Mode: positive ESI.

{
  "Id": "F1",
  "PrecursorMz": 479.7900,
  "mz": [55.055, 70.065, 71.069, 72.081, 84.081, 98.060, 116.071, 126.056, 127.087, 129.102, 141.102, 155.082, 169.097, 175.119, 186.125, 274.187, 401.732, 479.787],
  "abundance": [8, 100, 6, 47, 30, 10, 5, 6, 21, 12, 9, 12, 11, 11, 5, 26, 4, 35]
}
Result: By mass alone: 169.097 C8H13N2O2+, 155.082 C7H11N2O2+, 141.102 C7H13N2O+, 129.102 C6H13N2O+, 127.087 C6H11N2O+, 126.056 C6H8NO2+, 116.071 C5H10NO2+, 98.060 C5H8NO+, 84.081 C5H10N+, 72.081 C4H10N+, 70.065 C4H8N+, 55.055 C4H7+. Eluted at 188 s.

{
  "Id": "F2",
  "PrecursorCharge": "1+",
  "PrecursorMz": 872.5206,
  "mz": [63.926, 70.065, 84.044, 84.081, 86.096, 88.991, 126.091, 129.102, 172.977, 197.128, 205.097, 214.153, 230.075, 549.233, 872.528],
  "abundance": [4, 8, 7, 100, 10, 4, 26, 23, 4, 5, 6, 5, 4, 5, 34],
  "assignment": ["", "C4H8N+", "C4H6NO+", "C5H10N+", "C5H12N+", "", "C7H12NO+", "C6H13N2O+", "", "C10H17N2O2+", "C11H13N2O2+", "", "", "", "C38H70N11O12+ precursor"]
}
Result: Tentative composition C38H70N11O12+. Another ion of the same compound would help confirm this. Eluted at 193 s.

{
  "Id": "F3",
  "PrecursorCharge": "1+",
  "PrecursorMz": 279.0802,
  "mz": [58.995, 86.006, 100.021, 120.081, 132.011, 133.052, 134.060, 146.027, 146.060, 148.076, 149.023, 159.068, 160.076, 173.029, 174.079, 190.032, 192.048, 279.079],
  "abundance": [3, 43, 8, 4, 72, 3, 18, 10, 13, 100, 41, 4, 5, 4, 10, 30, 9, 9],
  "assignment": ["", "C3H4NS+", "C4H6NS+", "C8H10N+", "C4H6NO2S+ (*C1NC(C(=O)O)CS1)", "", "C8H8NO+ (*c1c[nH]c2ccc(O)cc12)", "C5H8NO2S+ (*CC1NC(C(=O)O)CS1)", "C9H8NO+ (*Cc1c[nH]c2ccc(O)cc12)", "C9H10NO+ (*Cc1c[nH]c2ccc(O)cc12)", "C8H5O3+", "", "C10H10NO+", "", "", "C10H8NOS+", "C10H10NOS+", "C13H15N2O3S+ precursor"]
}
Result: [M+H]+ of C13H14N2O3S, probably O=C(O)C1CSC(Cc2c[nH]c3ccc(O)cc23)N1. Class: Carboxylic acids and derivatives. Eluted at 178 s.
Candidates for C13H14N2O3S [M+H]+, with the chance of each: O=C(O)C1CSC(Cc2c[nH]c3ccc(O)cc23)N1: 0.71; other: 0.29

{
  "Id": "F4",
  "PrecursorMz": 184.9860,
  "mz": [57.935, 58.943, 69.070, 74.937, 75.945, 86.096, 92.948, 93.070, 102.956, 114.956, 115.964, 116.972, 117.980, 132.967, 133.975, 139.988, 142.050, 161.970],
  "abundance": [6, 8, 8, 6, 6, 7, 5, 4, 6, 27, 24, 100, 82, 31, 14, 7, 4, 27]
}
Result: Likely inorganic or metal-containing ion. Eluted at 194 s.

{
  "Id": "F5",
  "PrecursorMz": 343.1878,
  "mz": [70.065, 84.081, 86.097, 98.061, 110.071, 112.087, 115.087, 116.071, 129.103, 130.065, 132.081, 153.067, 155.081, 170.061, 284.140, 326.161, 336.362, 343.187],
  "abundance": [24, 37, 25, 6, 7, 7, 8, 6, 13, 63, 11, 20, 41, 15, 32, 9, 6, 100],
  "assignment": ["C4H8N+", "C5H10N+", "C5H12N+", "C5H8NO+", "C5H8N3+", "C5H10N3+", "C5H11N2O+", "C5H10NO2+", "C6H13N2O+", "C9H8N+", "C9H10N+", "C7H9N2O2+", "C7H11N2O2+", "C11H8NO+", "C16H18N3O2+", "C17H20N5O2+", "", "C17H23N6O2+ precursor"]
}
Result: Tentatively NC(N)=NCCCC1NC(=O)C(Cc2c[nH]c3ccccc23)NC1=O or a related isomer (C17H22N6O2, [M+H]+). Class: Indoles and derivatives. This scan alone may not settle the call. Eluted at 177 s.
Candidates for C17H22N6O2 [M+H]+, with the chance of each: NC(N)=NCCCC1NC(=O)C(Cc2c[nH]c3ccccc23)NC1=O: 0.55; other: 0.45

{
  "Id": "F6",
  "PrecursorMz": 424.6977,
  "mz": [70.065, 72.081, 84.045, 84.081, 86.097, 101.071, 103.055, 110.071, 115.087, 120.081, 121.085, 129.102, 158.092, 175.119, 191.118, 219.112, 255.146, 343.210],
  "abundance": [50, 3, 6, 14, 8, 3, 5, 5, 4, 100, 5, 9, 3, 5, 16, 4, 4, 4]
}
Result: By mass alone: 120.081 C8H10N+, 110.071 C5H8N3+, 103.055 C8H7+, 86.097 C5H12N+, 84.081 C5H10N+, 84.045 C4H6NO+, 70.065 C4H8N+. Eluted at 188 s.

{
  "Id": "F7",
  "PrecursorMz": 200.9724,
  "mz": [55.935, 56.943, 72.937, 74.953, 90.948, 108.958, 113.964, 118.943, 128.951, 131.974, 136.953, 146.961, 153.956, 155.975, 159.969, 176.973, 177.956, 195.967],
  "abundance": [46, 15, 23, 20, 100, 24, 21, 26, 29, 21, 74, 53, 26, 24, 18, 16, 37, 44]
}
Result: Likely inorganic or metal-containing ion. Eluted at 180 s.

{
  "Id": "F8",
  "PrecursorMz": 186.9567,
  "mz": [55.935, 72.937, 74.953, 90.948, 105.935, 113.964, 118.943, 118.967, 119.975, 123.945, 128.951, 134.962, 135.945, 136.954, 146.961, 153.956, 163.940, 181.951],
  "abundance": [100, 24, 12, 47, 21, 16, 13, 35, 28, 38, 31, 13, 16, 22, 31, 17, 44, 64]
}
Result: Likely inorganic or metal-containing ion. Eluted at 177 s.

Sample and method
Species: Mus musculus
Instrument: Q Exactive
Study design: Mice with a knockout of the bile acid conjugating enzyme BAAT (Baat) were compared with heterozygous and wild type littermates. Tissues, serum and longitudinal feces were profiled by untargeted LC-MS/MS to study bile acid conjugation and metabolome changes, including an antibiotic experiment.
This injection: material: ileum; extract: 70% methanol
Title: BAAT knockout mouse metabolome
Accession: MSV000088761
